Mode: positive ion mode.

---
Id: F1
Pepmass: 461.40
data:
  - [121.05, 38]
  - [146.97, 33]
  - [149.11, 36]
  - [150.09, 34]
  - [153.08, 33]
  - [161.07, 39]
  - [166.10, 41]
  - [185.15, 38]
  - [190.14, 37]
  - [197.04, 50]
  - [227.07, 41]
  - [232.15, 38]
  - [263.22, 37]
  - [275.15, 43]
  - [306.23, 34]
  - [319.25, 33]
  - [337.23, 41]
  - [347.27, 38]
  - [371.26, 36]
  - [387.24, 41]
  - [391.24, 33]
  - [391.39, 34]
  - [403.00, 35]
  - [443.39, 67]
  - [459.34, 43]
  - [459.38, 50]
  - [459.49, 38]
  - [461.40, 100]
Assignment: Tentative composition C30H53O3+. tR 507 s.

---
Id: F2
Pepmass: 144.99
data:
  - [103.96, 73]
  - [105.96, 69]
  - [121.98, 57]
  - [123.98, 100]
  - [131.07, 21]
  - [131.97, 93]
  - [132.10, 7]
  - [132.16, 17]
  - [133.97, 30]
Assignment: Likely inorganic or metal-containing ion. (p = 0.80). tR 708 s.

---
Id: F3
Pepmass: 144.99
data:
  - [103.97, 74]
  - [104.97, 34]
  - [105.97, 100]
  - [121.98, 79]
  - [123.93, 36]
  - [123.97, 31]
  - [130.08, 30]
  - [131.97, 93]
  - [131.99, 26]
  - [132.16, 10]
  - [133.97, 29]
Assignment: Likely inorganic or metal-containing ion. (p = 0.80). tR 740 s.

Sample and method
Organisms in the study include: Acropora, Porites
Instrument: maXis
Preparation in this study: Tissue discs extracted in 70% methanol/30% water; Bruker maXis qTOF, water-acetonitrile gradient with 0.1% formic acid, 0.5 ml/min, positive mode data-dependent MS/MS.
Sample metadata: extract: 70% methanol; setting: Starbuck island; method: maXis qTOF positive mode; transect sample: C; material: coral or algae tissue disc
Study: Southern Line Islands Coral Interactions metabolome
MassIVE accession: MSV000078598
